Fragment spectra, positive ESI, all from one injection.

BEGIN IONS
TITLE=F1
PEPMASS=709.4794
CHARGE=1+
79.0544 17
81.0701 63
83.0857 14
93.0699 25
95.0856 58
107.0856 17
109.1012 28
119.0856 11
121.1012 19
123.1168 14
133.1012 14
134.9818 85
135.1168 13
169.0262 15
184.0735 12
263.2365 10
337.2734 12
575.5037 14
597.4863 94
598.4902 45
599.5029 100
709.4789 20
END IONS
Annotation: C38H71NaO8P+; most likely C38H71O8P as [M+Na]+. No structure assigned. Likely class: Glycerophospholipids. Eluted at 334 s.
Assigned peaks: m/z 79.0544 C6H7+ | m/z 81.0701 C6H9+ | m/z 83.0857 C6H11+ | m/z 93.0699 C7H9+ | m/z 95.0856 C7H11+ | m/z 107.0856 C8H11+ | m/z 109.1012 C8H13+ | m/z 119.0856 C9H11+ | m/z 121.1012 C9H13+ | m/z 123.1168 C9H15+ | m/z 133.1012 C10H13+ | m/z 134.9818 CH5NaO4P+ | m/z 135.1168 C10H15+ | m/z 184.0735 C9H12O4+• | m/z 263.2365 C18H31O+ | m/z 599.5029 C37H68NaO4+ | m/z 709.4789 C38H71NaO8P+ precursor
Candidates for C38H71O8P [M+Na]+, with the chance of each: CCCCCC=CCC=CCCCCCCCC(=O)OC(COC(=O)CCCCCCCCCCCCCCC)COP(=O)(O)OC (0.30) | CCCC=CCC=CCCCCCCCC(=O)OC(COC(=O)CCCCCCCCCCCCCCCCC)COP(=O)(O)OC (0.07) | something else (0.63)

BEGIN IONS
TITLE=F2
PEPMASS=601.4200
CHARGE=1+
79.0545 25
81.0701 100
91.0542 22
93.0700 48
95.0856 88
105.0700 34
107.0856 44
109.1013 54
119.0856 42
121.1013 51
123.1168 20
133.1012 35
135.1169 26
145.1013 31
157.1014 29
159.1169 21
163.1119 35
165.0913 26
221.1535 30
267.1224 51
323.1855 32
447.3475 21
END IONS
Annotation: Small ions: 163.1119 C11H15O+, 159.1169 C12H15+, 157.1014 C12H13+, 145.1013 C11H13+, 135.1169 C10H15+, 133.1012 C10H13+, 123.1168 C9H15+, 121.1013 C9H13+, 119.0856 C9H11+, 109.1013 C8H13+, 107.0856 C8H11+, 105.0700 C8H9+, 95.0856 C7H11+, 93.0700 C7H9+, 91.0542 C7H7+, 81.0701 C6H9+, 79.0545 C6H7+. Commonly read as 91.0542 (benzyl or tropylium), though other structures fit. Formula candidates: C35H57N2O6+ (score 0.16, explains 100%). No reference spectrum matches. Eluted at 336 s.

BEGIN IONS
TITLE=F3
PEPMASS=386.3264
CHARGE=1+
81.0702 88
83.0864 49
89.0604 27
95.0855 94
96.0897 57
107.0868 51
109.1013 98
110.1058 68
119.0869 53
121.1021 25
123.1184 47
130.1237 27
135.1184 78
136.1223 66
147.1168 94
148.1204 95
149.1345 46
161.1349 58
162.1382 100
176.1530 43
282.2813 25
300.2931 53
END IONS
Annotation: Ion formula C22H44NO4+; adduct and structure open. Eluted at 335 s.

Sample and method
Organism or sample type: Zea mays with Bacillus subtilis
Acquired on: Q-Exactive
Preparation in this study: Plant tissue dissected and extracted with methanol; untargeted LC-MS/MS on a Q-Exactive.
Extract: methanol
Treatment: Bacillus subtilis inoculation
Material: corn plant tissue
Project: Corn-Bacillus Interaction V
Accession: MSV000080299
